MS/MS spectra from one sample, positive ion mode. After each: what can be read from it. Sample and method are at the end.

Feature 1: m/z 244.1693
56.966 : 244; 57.058 : 478; 92.050 : 321 C6H6N+; 93.069 : 557 C7H9+;
95.073 : 554; 97.066 : 498 C6H9O+; 105.068 : 469; 108.081 : 1000 C7H10N+;
124.086 : 447; 156.093 : 312 C12H12+•; 163.098 : 206; 172.859 : 528;
178.120 : 262; 184.920 : 354; 187.103 : 413; 227.146 : 267;
230.085 : 230; 232.123 : 263
Result: C16H22NO+; most likely C16H21NO as [M+H]+. No structure assigned. RT 0.9 min.

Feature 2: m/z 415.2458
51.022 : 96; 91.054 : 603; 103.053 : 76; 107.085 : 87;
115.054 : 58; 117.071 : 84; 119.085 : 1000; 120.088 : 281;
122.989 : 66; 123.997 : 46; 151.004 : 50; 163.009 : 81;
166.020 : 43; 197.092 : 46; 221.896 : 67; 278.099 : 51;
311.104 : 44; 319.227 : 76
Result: By mass alone: 119.085 C9H11+, 115.054 C9H7+, 107.085 C8H11+, 103.053 C8H7+, 91.054 C7H7+, 51.022 C4H3+. Commonly read as 91.054 (benzyl or tropylium), though other structures fit. Formula: undetermined. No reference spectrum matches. RT 1.0 min.

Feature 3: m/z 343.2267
53.039 : 288 C4H5+; 55.018 : 267 C3H3O+; 55.054 : 234 C4H7+; 67.053 : 389 C5H7+;
69.070 : 221 C5H9+; 73.016 : 218; 77.039 : 569 C6H5+; 79.054 : 381 C6H7+;
81.070 : 222 C6H9+; 91.054 : 1000 C7H7+; 95.082 : 193; 105.069 : 553 C8H9+;
117.069 : 289 C9H9+; 118.071 : 265; 130.073 : 207; 131.019 : 255;
141.069 : 219; 184.120 : 187
Result: C22H31O3+; most likely C22H30O3 as [M+H]+. No structure assigned. RT 1.1 min.

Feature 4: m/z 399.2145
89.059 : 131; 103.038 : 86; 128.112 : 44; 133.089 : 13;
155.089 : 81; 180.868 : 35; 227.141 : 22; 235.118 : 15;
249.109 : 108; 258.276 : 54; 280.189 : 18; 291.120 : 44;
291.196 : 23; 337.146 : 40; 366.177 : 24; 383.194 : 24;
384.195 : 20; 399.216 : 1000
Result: By mass alone: 103.038 C4H7O3+, 89.059 C4H9O2+. Commonly read as 89.059 (polyethylene glycol unit), though other structures fit. Formula: undetermined. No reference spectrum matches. RT 1.3 min.

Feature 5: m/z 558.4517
58.065 : 166 C3H8N+; 69.070 : 306 C5H9+; 76.075 : 176 C3H10NO+; 89.059 : 175;
93.069 : 162 C7H9+; 95.084 : 245; 101.060 : 135 C5H9O2+; 117.069 : 130 C9H9+;
121.100 : 205; 149.132 : 182 C11H17+; 151.108 : 169; 157.103 : 151;
159.116 : 128 C12H15+; 174.109 : 150; 176.070 : 130 C10H10NO2+; 176.127 : 1000 C8H18NO3+;
177.131 : 364; 213.165 : 138 C16H21+
Result: Ion formula probably C35H60NO4+. RT 1.5 min.

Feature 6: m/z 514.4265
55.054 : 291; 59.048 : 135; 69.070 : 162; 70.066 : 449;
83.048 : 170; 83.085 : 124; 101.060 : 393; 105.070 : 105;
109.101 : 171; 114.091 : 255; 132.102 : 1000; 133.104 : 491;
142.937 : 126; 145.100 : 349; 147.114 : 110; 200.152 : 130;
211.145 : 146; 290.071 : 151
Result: By mass alone: 145.100 C11H13+, 114.091 C6H12NO+, 109.101 C8H13+, 105.070 C8H9+, 101.060 C5H9O2+, 83.085 C6H11+, 70.066 C4H8N+, 69.070 C5H9+, 59.048 C3H7O+, 55.054 C4H7+. Commonly read as 70.066 (proline immonium), though other structures fit. Formula: undetermined. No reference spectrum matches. RT 1.5 min.

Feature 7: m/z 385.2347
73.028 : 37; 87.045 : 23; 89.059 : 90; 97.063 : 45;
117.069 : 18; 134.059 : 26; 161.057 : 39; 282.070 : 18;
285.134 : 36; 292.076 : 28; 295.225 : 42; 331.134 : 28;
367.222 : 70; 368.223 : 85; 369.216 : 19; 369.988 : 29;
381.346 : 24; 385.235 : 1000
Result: By mass alone: 89.059 C4H9O2+, 87.045 C4H7O2+, 73.028 C3H5O2+. Commonly read as 89.059 (polyethylene glycol unit), though other structures fit. Formula: undetermined. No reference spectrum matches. RT 1.6 min.

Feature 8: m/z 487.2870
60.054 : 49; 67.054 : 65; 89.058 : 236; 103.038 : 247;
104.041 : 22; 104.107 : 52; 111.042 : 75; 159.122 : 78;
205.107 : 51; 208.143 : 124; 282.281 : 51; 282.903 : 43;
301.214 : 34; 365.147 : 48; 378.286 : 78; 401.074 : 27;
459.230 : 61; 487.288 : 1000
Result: By mass alone: 104.107 C5H14NO+, 67.054 C5H7+. Commonly read as 104.107 (choline), though other structures fit. Formula: undetermined. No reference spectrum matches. RT 1.6 min.

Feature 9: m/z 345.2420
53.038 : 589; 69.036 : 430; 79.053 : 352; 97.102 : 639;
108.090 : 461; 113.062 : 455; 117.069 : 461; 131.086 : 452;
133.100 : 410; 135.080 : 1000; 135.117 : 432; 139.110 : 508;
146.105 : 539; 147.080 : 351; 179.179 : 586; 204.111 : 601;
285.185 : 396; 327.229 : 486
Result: The ion is C22H33O3+. RT 1.7 min.

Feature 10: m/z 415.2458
87.044 : 65 C4H7O2+; 89.060 : 64; 90.976 : 67; 91.054 : 24;
103.038 : 29; 107.085 : 47 C8H11+; 119.085 : 1000 C9H11+; 120.088 : 188;
135.079 : 27; 235.091 : 35; 254.198 : 53; 267.086 : 35;
335.063 : 23; 337.271 : 23; 351.195 : 24; 378.169 : 31;
401.224 : 26; 415.245 : 607 C23H36NaO5+ (precursor)
Result: Ion formula probably C23H36NaO5+. This scan alone may not settle the call. RT 2.0 min.

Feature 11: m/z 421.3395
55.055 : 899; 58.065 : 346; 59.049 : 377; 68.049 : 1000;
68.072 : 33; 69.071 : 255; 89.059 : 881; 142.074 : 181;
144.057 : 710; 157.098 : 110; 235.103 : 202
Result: By mass alone: 89.059 C4H9O2+, 68.049 C4H6N+, 59.049 C3H7O+, 58.065 C3H8N+, 55.055 C4H7+. Commonly read as 89.059 (polyethylene glycol unit), though other structures fit. Formula: undetermined. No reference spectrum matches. RT 2.1 min.

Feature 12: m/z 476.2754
73.065 : 109 C4H9O+; 89.059 : 203 C4H9O2+; 133.084 : 156; 164.007 : 73;
182.005 : 189; 195.002 : 177 C3H9NaO6P+; 238.031 : 62; 289.214 : 93;
297.255 : 63; 313.274 : 69 C19H37O3+; 350.973 : 80; 379.212 : 72;
415.222 : 208 C19H37NaO6P+; 431.186 : 71; 433.232 : 1000 C19H39NaO7P+; 434.234 : 538;
435.236 : 109; 476.276 : 423 C21H44NNaO7P+ (precursor)
Result: Tentatively the lipid LPE 16:0 (C21H44NO7P, [M+Na]+). RT 2.2 min.

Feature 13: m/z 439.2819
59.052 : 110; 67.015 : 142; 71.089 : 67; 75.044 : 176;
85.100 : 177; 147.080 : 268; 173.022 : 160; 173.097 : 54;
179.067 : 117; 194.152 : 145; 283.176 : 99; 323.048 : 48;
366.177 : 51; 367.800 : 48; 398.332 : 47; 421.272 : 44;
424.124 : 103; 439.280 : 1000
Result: Likely the lipid LPA 18:0 (C21H43O7P, [M+H]+). RT 2.6 min.

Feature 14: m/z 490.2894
89.060 : 103 C4H9O2+; 103.037 : 126; 120.966 : 170; 133.085 : 70;
145.995 : 83; 163.097 : 119 C7H15O4+; 165.010 : 96; 177.112 : 81 C8H17O4+;
327.290 : 112 C20H39O3+; 423.149 : 54; 429.237 : 173 C20H39NaO6P+; 430.239 : 118;
436.264 : 52; 447.247 : 1000 C20H41NaO7P+; 448.251 : 248; 449.257 : 75;
473.327 : 70; 490.294 : 319 C22H46NNaO7P+ (precursor)
Result: C22H46NNaO7P+; most likely C22H46NO7P as [M+Na]+. No structure assigned. Class: Glycerophospholipids. This scan alone may not settle the call. RT 3.1 min.

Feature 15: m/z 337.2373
55.054 : 685 C4H7+; 57.070 : 607 C4H9+; 67.054 : 399 C5H7+; 79.053 : 613 C6H7+;
81.070 : 353 C6H9+; 91.054 : 1000 C7H7+; 93.070 : 645 C7H9+; 95.049 : 584 C6H7O+;
95.085 : 355 C7H11+; 105.069 : 315 C8H9+; 107.084 : 305; 111.080 : 293 C7H11O+;
121.064 : 718 C8H9O+; 123.043 : 501 C7H7O2+; 137.059 : 604 C8H9O2+; 151.074 : 961 C9H11O2+;
201.091 : 242; 221.153 : 298 C14H21O2+
Result: C20H33O4+; most likely C20H32O4 as [M+H]+. No structure assigned. RT 3.7 min.

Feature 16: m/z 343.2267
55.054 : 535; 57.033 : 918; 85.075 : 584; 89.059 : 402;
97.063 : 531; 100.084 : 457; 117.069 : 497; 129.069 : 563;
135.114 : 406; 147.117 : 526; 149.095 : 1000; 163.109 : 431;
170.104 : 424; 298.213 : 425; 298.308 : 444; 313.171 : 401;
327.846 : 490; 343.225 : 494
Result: Ion formula probably C22H31O3+. Some main peaks are unassigned, so the spectrum may be mixed. RT 3.9 min.

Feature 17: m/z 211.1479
57.032 : 238; 69.070 : 297 C5H9+; 91.054 : 122 C7H7+; 105.070 : 768 C8H9+;
140.916 : 103; 142.955 : 131; 157.101 : 371 C12H13+; 163.018 : 130;
170.108 : 221 C13H14+•; 179.086 : 251; 180.092 : 193; 181.101 : 113 C14H13+;
195.117 : 190 C15H15+; 196.087 : 135; 196.124 : 1000 C15H16+•; 197.127 : 686;
198.132 : 102; 211.148 : 360 C16H19+ (precursor)
Result: Ion formula probably C16H19+. RT 4.4 min.

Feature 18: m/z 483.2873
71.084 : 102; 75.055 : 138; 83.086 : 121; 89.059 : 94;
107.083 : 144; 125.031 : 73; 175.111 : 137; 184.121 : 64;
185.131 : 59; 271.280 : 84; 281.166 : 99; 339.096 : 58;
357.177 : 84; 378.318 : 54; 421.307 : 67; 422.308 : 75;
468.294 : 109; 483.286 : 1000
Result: By mass alone: 89.059 C4H9O2+, 83.086 C6H11+, 75.055 C2H7N2O+. Commonly read as 89.059 (polyethylene glycol unit), though other structures fit. Formula: undetermined. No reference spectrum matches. RT 4.4 min.

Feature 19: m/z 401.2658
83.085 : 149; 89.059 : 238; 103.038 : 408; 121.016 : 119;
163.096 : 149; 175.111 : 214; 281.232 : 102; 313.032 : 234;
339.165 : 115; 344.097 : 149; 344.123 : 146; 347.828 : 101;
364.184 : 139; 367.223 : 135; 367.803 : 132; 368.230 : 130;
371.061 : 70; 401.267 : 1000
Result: By mass alone: 89.059 C4H9O2+, 83.085 C6H11+. Commonly read as 89.059 (polyethylene glycol unit), though other structures fit. Formula: undetermined. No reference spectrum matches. RT 4.5 min.

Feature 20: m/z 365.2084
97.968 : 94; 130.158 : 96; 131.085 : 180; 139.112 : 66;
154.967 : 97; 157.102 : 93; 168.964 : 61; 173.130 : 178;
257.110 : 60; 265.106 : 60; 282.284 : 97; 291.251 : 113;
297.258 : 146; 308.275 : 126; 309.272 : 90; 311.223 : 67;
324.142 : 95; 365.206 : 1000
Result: The ion is C22H30NaO3+. This ion alone may not settle the call. RT 4.6 min.

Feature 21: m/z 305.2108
55.018 : 284 C3H3O+; 55.054 : 165 C4H7+; 57.034 : 148 C3H5O+; 72.080 : 70;
80.058 : 73; 81.070 : 83 C6H9+; 91.055 : 130 C7H7+; 95.087 : 101;
110.107 : 146; 118.086 : 186; 121.064 : 1000 C8H9O+; 123.069 : 148;
154.072 : 244; 163.073 : 167; 163.110 : 187; 171.114 : 220;
202.837 : 71; 204.836 : 172
Result: C19H29O3+; most likely C19H28O3 as [M+H]+. No structure assigned. RT 4.7 min.

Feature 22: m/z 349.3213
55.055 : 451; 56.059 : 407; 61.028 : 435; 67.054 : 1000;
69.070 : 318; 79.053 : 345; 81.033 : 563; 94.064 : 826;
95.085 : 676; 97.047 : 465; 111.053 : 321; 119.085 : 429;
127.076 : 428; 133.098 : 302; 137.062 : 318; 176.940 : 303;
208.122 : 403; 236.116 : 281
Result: Ion formula probably C22H41N2O+. RT 4.8 min.

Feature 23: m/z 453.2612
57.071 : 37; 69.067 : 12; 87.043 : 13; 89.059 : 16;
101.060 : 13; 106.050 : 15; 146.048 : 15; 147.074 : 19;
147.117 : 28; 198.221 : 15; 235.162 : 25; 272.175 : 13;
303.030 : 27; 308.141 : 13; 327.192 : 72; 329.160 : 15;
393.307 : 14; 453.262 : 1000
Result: By mass alone: 147.117 C11H15+, 106.050 C3H8NO3+, 101.060 C5H9O2+, 89.059 C4H9O2+. Commonly read as 89.059 (polyethylene glycol unit), though other structures fit. Formula: undetermined. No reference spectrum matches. RT 5.0 min.

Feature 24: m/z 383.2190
59.049 : 203 C3H7O+; 75.042 : 303; 82.002 : 1000; 95.085 : 548 C7H11+;
103.038 : 516; 107.009 : 255; 136.050 : 607; 137.053 : 302;
175.096 : 281 C8H15O4+; 189.077 : 326; 190.094 : 212; 192.104 : 287;
217.119 : 320 C12H18NaO2+; 217.195 : 451 C16H25+; 228.963 : 301; 230.161 : 406;
281.154 : 191 C19H21O2+; 353.216 : 199
Result: Ion formula probably C22H32NaO4+. RT 5.1 min.

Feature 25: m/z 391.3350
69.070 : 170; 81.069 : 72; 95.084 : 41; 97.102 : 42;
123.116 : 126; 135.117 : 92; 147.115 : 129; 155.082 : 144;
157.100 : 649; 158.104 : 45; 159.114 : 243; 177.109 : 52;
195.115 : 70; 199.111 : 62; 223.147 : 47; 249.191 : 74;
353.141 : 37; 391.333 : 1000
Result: By mass alone: 135.117 C10H15+, 123.116 C9H15+, 97.102 C7H13+, 69.070 C5H9+. Formula: undetermined. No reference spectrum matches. RT 5.9 min.

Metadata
Organism: Tunicata
MS platform: 6545 Q-TOF LC/MS
Preparation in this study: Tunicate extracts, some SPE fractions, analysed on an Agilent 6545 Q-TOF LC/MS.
Method: Agilent 6545 Q-TOF LC/MS
Material: tunicate
Project: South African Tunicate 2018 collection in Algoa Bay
